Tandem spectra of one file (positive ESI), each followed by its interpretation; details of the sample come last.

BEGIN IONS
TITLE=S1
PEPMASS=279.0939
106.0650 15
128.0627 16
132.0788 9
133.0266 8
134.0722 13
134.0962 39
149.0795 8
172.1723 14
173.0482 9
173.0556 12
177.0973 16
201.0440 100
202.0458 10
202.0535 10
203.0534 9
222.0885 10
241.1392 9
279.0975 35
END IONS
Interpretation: Composition C18H16OP+; not identified further. Some main peaks are unassigned, so the spectrum may be mixed. Observed at 11.8 min. Collision energy 15.

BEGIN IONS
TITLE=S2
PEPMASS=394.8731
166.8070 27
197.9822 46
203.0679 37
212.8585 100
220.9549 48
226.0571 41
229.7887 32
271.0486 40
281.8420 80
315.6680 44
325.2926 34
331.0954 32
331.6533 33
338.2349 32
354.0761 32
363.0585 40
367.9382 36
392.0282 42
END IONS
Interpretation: Formula: undetermined. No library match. Observed at 11.9 min. Collision energy 15.

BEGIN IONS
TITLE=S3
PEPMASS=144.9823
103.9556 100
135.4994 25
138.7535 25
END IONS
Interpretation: Ion formula probably C5H2N2NaS+. This scan alone may not settle the call. Some main peaks are unassigned, so the spectrum may be mixed. Observed at 12.2 min. Collision energy 15.

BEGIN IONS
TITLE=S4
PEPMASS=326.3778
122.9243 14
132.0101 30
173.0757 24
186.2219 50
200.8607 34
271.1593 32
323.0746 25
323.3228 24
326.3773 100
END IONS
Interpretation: [M]+ of C22H48N; a weak lead is Didecyl-dimethylammonium, CCCCCCCCCC[N+](C)(C)CCCCCCCCCC or something close to it. The spectrum may be mixed. Observed at 12.2 min. Collision energy 15.

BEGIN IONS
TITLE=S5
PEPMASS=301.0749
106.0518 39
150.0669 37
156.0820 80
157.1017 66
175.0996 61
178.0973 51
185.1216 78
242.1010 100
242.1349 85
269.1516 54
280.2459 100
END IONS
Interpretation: Composition C18H15NaOP+; not identified further. This ion alone may not settle the call. Some main peaks are unassigned, so the spectrum may be mixed. The spectrum may be mixed. Observed at 12.3 min. Collision energy 15.

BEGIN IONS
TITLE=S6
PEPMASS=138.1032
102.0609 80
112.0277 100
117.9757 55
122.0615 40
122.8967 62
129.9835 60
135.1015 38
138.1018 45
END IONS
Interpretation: Composition C7H12N3+; not identified further. This scan alone may not settle the call. Some main peaks are unassigned, so the spectrum may be mixed. The spectrum may be mixed. Observed at 12.4 min. Collision energy 15.

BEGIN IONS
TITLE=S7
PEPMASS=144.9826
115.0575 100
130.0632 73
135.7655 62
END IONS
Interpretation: Ion formula probably C5H2N2NaS+. This scan alone may not settle the call. Some main peaks are unassigned, so the spectrum may be mixed. Observed at 12.5 min. Collision energy 15.

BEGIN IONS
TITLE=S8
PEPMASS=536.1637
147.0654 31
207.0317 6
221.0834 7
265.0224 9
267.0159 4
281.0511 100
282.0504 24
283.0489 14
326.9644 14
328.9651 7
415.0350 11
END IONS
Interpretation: Likely siloxane background ion. Observed at 12.7 min. Collision energy 15.

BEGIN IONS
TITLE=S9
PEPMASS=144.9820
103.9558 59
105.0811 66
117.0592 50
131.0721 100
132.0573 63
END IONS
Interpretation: Ion formula probably C5H2N2NaS+. This scan alone may not settle the call. Some main peaks are unassigned, so the spectrum may be mixed. Observed at 12.8 min. Collision energy 15.

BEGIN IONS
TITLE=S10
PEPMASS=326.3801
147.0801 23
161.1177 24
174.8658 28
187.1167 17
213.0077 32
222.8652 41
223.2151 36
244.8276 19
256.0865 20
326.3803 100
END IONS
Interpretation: Ion formula probably C22H48N+. This scan alone may not settle the call. Some main peaks are unassigned, so the spectrum may be mixed. The spectrum may be mixed. Observed at 12.9 min. Collision energy 15.

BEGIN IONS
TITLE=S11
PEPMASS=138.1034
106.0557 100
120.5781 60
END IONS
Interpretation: Composition C7H12N3+; not identified further. This scan alone may not settle the call. Some main peaks are unassigned, so the spectrum may be mixed. The spectrum may be mixed. Observed at 13.0 min. Collision energy 15.

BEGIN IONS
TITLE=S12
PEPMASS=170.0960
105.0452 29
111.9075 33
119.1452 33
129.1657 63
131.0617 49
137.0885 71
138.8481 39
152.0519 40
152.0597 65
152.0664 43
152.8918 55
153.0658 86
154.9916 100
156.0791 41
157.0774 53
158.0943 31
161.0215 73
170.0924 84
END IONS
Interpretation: Ion formula probably C12H12N+. This scan alone may not settle the call. Some main peaks are unassigned, so the spectrum may be mixed. Observed at 13.0 min. Collision energy 15.

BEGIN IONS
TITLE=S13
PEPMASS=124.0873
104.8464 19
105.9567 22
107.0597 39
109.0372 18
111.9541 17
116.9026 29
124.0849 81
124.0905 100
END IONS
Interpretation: Composition C6H10N3+; not identified further. This scan alone may not settle the call. Observed at 13.1 min. Collision energy 15.

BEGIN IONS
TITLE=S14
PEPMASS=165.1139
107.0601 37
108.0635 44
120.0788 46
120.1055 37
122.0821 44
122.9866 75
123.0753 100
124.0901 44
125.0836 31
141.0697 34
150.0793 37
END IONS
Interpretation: Ion formula probably C8H13N4+. This scan alone may not settle the call. Some main peaks are unassigned, so the spectrum may be mixed. The spectrum may be mixed. Observed at 13.1 min. Collision energy 15.

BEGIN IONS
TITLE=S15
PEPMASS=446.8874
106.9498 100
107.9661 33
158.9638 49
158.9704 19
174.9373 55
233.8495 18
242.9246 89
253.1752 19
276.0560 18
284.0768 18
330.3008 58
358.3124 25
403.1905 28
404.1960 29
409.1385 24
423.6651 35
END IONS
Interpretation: Likely inorganic or metal-containing ion. This scan alone may not settle the call. Observed at 13.3 min. Collision energy 15.

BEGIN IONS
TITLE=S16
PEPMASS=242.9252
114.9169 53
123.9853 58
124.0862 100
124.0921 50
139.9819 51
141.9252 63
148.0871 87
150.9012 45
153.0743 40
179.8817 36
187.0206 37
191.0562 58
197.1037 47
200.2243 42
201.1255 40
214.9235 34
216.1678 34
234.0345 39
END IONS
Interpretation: Formula: undetermined. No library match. Observed at 13.3 min. Collision energy 15.

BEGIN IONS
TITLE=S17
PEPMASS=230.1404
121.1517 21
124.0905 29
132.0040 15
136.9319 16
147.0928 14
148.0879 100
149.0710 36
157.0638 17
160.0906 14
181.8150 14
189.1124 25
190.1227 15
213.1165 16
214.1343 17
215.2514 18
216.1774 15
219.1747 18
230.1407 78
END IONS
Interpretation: Ion formula probably C12H16N5+. This ion alone may not settle the call. Observed at 13.4 min. Collision energy 15.

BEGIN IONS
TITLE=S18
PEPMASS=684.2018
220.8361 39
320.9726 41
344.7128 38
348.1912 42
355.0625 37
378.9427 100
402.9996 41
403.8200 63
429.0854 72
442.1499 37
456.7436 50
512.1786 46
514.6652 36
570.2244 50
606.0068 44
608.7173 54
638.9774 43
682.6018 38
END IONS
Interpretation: Likely siloxane background ion. This scan alone may not settle the call. Observed at 13.4 min. Collision energy 15.

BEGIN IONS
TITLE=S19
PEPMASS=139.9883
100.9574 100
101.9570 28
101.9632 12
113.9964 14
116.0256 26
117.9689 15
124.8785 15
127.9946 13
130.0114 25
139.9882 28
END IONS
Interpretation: Likely inorganic or metal-containing ion. This scan alone may not settle the call. Observed at 13.4 min. Collision energy 15.

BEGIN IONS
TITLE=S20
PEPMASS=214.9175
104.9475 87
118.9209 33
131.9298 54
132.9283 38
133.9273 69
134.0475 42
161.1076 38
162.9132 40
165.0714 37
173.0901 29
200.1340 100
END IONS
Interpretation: Likely inorganic or metal-containing ion. This scan alone may not settle the call. Observed at 13.5 min. Collision energy 15.

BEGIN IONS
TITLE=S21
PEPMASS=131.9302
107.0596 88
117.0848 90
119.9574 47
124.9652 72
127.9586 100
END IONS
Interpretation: Likely inorganic or metal-containing ion. This scan alone may not settle the call. The spectrum may be mixed. Observed at 13.6 min. Collision energy 15.

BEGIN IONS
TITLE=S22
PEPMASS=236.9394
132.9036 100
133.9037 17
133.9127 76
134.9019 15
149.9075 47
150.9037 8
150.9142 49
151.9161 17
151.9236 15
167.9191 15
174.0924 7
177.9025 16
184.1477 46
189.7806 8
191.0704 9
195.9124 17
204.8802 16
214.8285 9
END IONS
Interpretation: Likely inorganic or metal-containing ion. Observed at 13.7 min. Collision energy 15.

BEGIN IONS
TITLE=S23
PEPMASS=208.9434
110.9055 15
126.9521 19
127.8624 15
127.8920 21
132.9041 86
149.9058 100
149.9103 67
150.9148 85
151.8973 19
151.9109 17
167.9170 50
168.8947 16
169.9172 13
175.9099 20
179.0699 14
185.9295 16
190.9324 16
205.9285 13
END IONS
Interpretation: Likely inorganic or metal-containing ion. This scan alone may not settle the call. Observed at 13.8 min. Collision energy 15.

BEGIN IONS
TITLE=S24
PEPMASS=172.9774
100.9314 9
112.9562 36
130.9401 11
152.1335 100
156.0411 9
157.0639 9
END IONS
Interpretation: Likely inorganic or metal-containing ion. This scan alone may not settle the call. The spectrum may be mixed. Observed at 13.8 min. Collision energy 15.

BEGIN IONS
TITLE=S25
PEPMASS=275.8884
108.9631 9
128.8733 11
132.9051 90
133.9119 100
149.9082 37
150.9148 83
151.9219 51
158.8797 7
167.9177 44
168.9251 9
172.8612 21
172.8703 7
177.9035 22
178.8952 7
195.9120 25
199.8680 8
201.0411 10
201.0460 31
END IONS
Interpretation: Likely inorganic or metal-containing ion. Observed at 13.8 min. Collision energy 15.

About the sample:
Instrument: Waters SYNAPT G2-S
